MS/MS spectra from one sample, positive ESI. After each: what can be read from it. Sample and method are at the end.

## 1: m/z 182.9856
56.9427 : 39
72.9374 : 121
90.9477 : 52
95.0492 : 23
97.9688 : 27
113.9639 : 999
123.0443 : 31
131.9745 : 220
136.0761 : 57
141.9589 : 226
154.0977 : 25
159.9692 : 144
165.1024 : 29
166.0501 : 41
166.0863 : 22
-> Likely inorganic or metal-containing ion. (p = 0.80). Observed at 28 s.

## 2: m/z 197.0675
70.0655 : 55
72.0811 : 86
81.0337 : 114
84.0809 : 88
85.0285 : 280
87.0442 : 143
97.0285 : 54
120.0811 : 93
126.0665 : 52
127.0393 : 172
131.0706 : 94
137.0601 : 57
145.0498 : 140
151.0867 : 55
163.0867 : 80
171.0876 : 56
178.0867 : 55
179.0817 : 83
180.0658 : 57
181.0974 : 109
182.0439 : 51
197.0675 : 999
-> Small ions: 145.0498 C6H9O4+, 137.0601 C8H9O2+, 131.0706 C6H11O3+, 127.0393 C6H7O3+, 126.0665 C5H8N3O+, 120.0811 C8H10N+, 87.0442 C4H7O2+, 84.0809 C5H10N+, 81.0337 C5H5O+, 72.0811 C4H10N+, 70.0655 C4H8N+. Commonly read as 120.0811 (phenylalanine immonium), 84.0809 (lysine or pipecolate immonium), 70.0655 (proline immonium), though other structures fit. Observed at 28 s.

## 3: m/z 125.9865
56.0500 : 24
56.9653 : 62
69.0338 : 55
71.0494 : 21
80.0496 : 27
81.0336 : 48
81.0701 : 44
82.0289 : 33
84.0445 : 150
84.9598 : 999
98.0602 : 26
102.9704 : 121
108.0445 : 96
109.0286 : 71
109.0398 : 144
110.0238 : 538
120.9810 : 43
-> Reads as calcium adduct ion (CaC3H4NO2+). (p = 0.65). Observed at 28 s.

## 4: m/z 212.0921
70.0655 : 105 C4H8N+
84.0810 : 59 C5H10N+
86.0965 : 90
87.0441 : 475 C4H7O2+
120.0810 : 62 C8H10N+ (loss of C2H4O4)
122.0602 : 67 C7H8NO+ (loss of C3H6O3)
126.0553 : 661 C6H8NO2+ (loss of C4H6O2)
127.0587 : 56
149.0598 : 91 C9H9O2+ (loss of CH5NO2)
152.0709 : 71 C8H10NO2+ (loss of C2H4O2)
166.0866 : 108 C9H12NO2+ (loss of CH2O2)
167.0820 : 72
168.0107 : 69
170.0802 : 219
185.1037 : 722
189.0073 : 82
193.9308 : 75
194.0816 : 100 C10H12NO3+ (loss of H2O)
195.0770 : 99
195.1134 : 141
196.0609 : 74 C9H10NO4+ (loss of CH4)
212.0920 : 999 precursor
-> Best ion formula, uncertain: C10H14NO4+. (p = 0.81). Observed at 30 s.

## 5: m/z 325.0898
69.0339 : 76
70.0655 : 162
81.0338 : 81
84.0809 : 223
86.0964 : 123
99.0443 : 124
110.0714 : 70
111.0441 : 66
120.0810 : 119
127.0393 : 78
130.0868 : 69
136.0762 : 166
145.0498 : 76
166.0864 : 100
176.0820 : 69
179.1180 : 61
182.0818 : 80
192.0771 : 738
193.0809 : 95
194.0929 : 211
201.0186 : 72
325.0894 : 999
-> Small ions: 145.0498 C6H9O4+, 136.0762 C8H10NO+, 130.0868 C6H12NO2+, 127.0393 C6H7O3+, 120.0810 C8H10N+, 111.0441 C6H7O2+, 110.0714 C5H8N3+, 99.0443 C5H7O2+, 86.0964 C5H12N+, 84.0809 C5H10N+, 81.0338 C5H5O+, 70.0655 C4H8N+, 69.0339 C4H5O+. Commonly read as 136.0762 (tyrosine immonium), 120.0810 (phenylalanine immonium), 84.0809 (lysine or pipecolate immonium), though other structures fit. Observed at 30 s.

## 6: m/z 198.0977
69.0339 : 150 C4H5O+
70.0655 : 227 C4H8N+
72.0811 : 140 C4H10N+
81.0337 : 134 C5H5O+
84.0446 : 212 C4H6NO+
85.0285 : 999 C4H5O2+
86.0965 : 146 C5H12N+
97.0285 : 204 C5H5O2+
100.0758 : 977 C5H10NO+ (loss of CH6O5)
127.0393 : 519 C6H7O3+ (loss of H9NO3)
128.9510 : 315
130.0503 : 152 C5H8NO3+ (loss of CH8O3)
135.0921 : 154
145.0499 : 371 C6H9O4+ (loss of 2 H2O + NH3)
151.0868 : 263
152.0707 : 180
154.0864 : 186
158.9615 : 172
163.0869 : 372
180.0657 : 224
181.0975 : 338
182.0817 : 161
-> Best ion formula, uncertain: C6H16NO6+. (p = 0.66). Observed at 30 s.

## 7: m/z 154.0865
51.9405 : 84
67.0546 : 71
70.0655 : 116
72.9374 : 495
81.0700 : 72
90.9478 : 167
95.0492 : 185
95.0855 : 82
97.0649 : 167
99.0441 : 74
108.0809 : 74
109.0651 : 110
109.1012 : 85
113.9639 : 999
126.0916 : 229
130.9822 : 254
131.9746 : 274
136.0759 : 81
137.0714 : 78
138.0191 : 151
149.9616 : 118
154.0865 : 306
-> Best ion formula, uncertain: C8H12NO2+. A better scan would help confirm this. Some main peaks are unassigned, so the spectrum may be mixed. Observed at 31 s.

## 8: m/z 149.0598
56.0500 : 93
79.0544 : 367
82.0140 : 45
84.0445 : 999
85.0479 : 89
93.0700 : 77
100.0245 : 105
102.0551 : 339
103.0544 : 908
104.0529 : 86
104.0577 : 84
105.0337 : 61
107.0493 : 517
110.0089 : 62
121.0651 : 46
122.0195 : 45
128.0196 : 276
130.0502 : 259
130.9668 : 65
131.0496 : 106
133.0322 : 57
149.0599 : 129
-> Ion formula C9H9O2+; adduct and structure open. May be an in-source fragment. Observed at 32 s.

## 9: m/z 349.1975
72.0811 : 317 C4H10N+
84.0809 : 124 C5H10N+
86.0602 : 282 C4H8NO+
86.0966 : 149 C5H12N+
118.0865 : 135 C5H12NO2+
143.1181 : 96 C7H15N2O+
150.0916 : 641 C9H12NO+
152.1073 : 176 C9H14NO+
168.1020 : 100 C9H14NO2+
173.1289 : 99 C8H17N2O2+
186.1129 : 384 C9H16NO3+
189.1237 : 191 C8H17N2O3+
201.1237 : 112 C9H17N2O3+
221.1289 : 123 C12H17N2O2+
230.0788 : 105 C10H14O6+•
231.1341 : 248 C10H19N2O4+
249.1601 : 131 C14H21N2O2+
267.1341 : 386 C13H19N2O4+ (loss of C2H10O3)
295.1654 : 999 C15H23N2O4+ (loss of 3 H2O)
296.1686 : 202
313.1758 : 102 C15H25N2O5+ (loss of 2 H2O)
331.1867 : 101 C15H27N2O6+ (loss of H2O)
-> Likely formula C15H28N2O7 ([M+H]+, ion C15H29N2O7+). Class: Carboxylic acids and derivatives. (p = 0.89). Observed at 32 s.

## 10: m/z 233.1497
56.0500 : 91 C3H6N+
58.0656 : 35
74.0603 : 999 C3H8NO+
75.0637 : 31
84.0445 : 25
86.0965 : 246 C5H12N+
101.0711 : 62 C4H9N2O+
132.1022 : 327 C6H14NO2+
133.1055 : 25
142.1230 : 25
143.1182 : 21
169.1337 : 27
187.1445 : 256 C9H19N2O2+ (loss of CH2O2)
188.1480 : 31
215.1391 : 56 C10H19N2O3+ (loss of H2O)
233.1497 : 140 precursor
-> Likely formula C10H20N2O4 ([M+H]+, ion C10H21N2O4+). Class: Carboxylic acids and derivatives. (p = 0.99). Observed at 32 s.
Ranked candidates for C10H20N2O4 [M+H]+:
  Threonylleucine, CC(C)CC(NC(=O)C(N)C(C)O)C(=O)O 0.30
  Thr-Ile, CCC(C)C(NC(=O)C(N)C(C)O)C(=O)O 0.10
  other 0.60

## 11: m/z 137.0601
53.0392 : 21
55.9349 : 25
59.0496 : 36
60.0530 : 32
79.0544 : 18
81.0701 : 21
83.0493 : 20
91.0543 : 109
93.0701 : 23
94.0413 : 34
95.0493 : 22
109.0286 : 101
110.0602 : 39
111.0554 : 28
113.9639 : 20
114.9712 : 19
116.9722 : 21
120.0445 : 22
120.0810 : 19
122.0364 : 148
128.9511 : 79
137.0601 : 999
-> Mass differences fit C2H4 to 109.0286, C2H2O to 95.0493, CO2 to 93.0701, CH2O2 to 91.0543. Small ions: 109.0286 C6H5O2+, 95.0493 C6H7O+, 93.0701 C7H9+, 91.0543 C7H7+, 83.0493 C5H7O+, 81.0701 C6H9+, 79.0544 C6H7+, 59.0496 C3H7O+, 53.0392 C4H5+. Commonly read as 91.0543 (benzyl or tropylium), though other structures fit. Observed at 33 s.

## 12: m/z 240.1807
70.0654 : 173
74.0603 : 77
83.0606 : 230
84.0810 : 220
86.0601 : 128
89.0598 : 603 C4H9O2+
112.0370 : 131
128.0319 : 92
129.1027 : 94
133.0863 : 279
153.0524 : 77
180.1018 : 79
194.0817 : 100
195.1232 : 999 C8H19O5+ (loss of C2H7N)
196.0607 : 82
196.1268 : 94
196.1450 : 124
222.0766 : 89
222.1125 : 124
223.1077 : 131
224.0908 : 344
225.1602 : 106
-> Ion formula C10H26NO5+; adduct and structure open. Class: Organooxygen compounds. A better scan would help confirm this. (p = 0.97). Observed at 34 s.

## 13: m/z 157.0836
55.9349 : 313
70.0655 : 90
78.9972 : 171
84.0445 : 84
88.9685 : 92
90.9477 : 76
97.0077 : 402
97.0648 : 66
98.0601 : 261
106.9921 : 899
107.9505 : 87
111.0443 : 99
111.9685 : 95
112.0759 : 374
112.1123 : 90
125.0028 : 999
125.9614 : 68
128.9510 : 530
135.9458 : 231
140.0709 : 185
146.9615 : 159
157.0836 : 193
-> Best ion formula, uncertain: C6H14NaO3+. A better scan would help confirm this. Some main peaks are unassigned, so the spectrum may be mixed. Observed at 35 s.

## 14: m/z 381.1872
58.0656 : 130 C3H8N+
70.0655 : 147 C4H8N+
72.0811 : 406 C4H10N+
74.0603 : 759 C3H8NO+
84.0810 : 113 C5H10N+
85.0286 : 184 C4H5O2+
86.0965 : 217 C5H12N+
98.0602 : 634 C5H8NO+
114.0915 : 255 C6H12NO+
116.0708 : 929 C5H10NO2+
118.0864 : 501 C5H12NO2+
120.0812 : 234 C8H10N+
127.0392 : 124 C6H7O3+
136.0760 : 211 C8H10NO+
173.1287 : 274 C8H17N2O2+
197.1291 : 379 C10H17N2O2+
201.1242 : 181 C9H17N2O3+
219.1341 : 882 C9H19N2O4+
243.1341 : 602 C11H19N2O4+
261.1446 : 999 C11H21N2O5+
262.1482 : 107
297.1445 : 410 C14H21N2O5+ (loss of CH8O4)
-> Likely formula C15H28N2O9 ([M+H]+, ion C15H29N2O9+). (p = 0.84). Observed at 36 s.

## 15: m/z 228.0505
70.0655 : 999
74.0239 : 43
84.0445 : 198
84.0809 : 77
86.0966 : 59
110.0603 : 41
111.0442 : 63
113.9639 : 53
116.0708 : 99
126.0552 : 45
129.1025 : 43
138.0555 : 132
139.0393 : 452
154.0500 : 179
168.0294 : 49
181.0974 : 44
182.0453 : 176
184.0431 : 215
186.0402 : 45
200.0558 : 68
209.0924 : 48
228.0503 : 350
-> Likely formula C9H9NO6 ([M+H]+, ion C9H10NO6+). Observed at 36 s.

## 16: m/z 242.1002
69.0703 : 35 C5H9+
70.0654 : 30 C4H8N+
84.0446 : 347 C4H6NO+
84.0810 : 41 C5H10N+
86.0966 : 411 C5H12N+
98.0966 : 20 C6H12N+
99.0442 : 21 C5H7O2+
100.1122 : 23 C6H14N+
111.0443 : 30 C6H7O2+
112.0371 : 106 C3H7NNaO2+
129.0661 : 168
129.1024 : 21
132.1023 : 207 C6H14NO2+
153.0523 : 73 C6H10NaO3+ (loss of C3H7NO2)
169.1339 : 22
180.0656 : 43
180.1020 : 32
197.1290 : 415
224.0900 : 116 C9H15NNaO4+ (loss of H2O)
225.1232 : 31
225.1597 : 26
242.1001 : 999 precursor
-> Ion formula C9H17NNaO5+; adduct and structure open. (p = 1.00). Observed at 36 s.

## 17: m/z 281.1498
55.0548 : 27
72.0811 : 389 C4H10N+
119.0494 : 51 C8H7O+
120.0810 : 48 C8H10N+
121.0650 : 23
136.0761 : 999 C8H10NO+
137.0794 : 106
174.9691 : 22
182.0816 : 37
234.1124 : 31
235.1443 : 29
262.1079 : 24
264.1228 : 21
281.1495 : 155 precursor
-> [M+H]+ of C14H20N2O4; a weak lead is Val-Tyr, CC(C)C(N)C(=O)NC(Cc1ccc(O)cc1)C(=O)O or something close to it. Class: Carboxylic acids and derivatives. (p = 0.69). Observed at 37 s.
Ranked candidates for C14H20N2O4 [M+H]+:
  Val-Tyr, CC(C)C(N)C(=O)NC(Cc1ccc(O)cc1)C(=O)O 0.22
  Tyrosyl-Valine, CC(C)C(NC(=O)C(N)Cc1ccc(O)cc1)C(=O)O 0.05
  other 0.73

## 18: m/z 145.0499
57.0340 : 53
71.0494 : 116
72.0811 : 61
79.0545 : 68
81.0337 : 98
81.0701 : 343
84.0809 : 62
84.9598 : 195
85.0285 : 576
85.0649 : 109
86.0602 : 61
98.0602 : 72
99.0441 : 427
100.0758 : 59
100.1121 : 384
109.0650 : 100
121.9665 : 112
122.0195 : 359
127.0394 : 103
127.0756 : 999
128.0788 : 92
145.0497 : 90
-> Best ion formula, uncertain: C6H9O4+. Some main peaks are unassigned, so the spectrum may be mixed. Observed at 38 s.

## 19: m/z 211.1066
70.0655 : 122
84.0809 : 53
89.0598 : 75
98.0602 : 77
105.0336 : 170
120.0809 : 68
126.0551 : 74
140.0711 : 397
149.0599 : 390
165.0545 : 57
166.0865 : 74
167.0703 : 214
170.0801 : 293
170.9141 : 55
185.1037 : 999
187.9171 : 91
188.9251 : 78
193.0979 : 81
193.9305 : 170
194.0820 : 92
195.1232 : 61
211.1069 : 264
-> Small ions: 140.0711 C7H10NO2+, 126.0551 C6H8NO2+, 120.0809 C8H10N+, 98.0602 C5H8NO+, 89.0598 C4H9O2+, 84.0809 C5H10N+, 70.0655 C4H8N+. Observed at 38 s.

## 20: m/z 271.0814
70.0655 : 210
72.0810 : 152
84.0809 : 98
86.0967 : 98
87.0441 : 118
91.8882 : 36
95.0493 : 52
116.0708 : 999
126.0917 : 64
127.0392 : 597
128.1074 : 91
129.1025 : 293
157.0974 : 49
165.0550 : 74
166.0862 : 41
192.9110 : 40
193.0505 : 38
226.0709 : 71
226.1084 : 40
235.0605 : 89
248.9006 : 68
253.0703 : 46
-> Small ions: 127.0392 C6H7O3+, 116.0708 C5H10NO2+, 95.0493 C6H7O+, 87.0441 C4H7O2+, 84.0809 C5H10N+, 70.0655 C4H8N+. Commonly read as 70.0655 (proline immonium), though other structures fit. Observed at 38 s.

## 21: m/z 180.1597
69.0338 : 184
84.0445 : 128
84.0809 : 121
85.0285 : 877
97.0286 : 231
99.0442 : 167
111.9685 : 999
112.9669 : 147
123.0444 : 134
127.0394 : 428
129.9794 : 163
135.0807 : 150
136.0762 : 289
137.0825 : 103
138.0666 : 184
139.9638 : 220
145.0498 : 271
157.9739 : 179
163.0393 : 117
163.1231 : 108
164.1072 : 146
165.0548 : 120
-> Likely inorganic or metal-containing ion. A better scan would help confirm this. (p = 0.78). Observed at 39 s.

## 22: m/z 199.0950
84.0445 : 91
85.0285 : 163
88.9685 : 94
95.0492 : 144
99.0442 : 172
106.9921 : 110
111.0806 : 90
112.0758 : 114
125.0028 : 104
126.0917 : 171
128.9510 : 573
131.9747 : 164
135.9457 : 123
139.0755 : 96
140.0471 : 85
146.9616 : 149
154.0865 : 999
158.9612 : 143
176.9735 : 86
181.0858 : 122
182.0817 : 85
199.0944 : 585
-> Small ions: 154.0865 C8H12NO2+, 126.0917 C7H12NO+, 111.0806 C7H11O+, 99.0442 C5H7O2+, 95.0492 C6H7O+, 85.0285 C4H5O2+. Observed at 41 s.
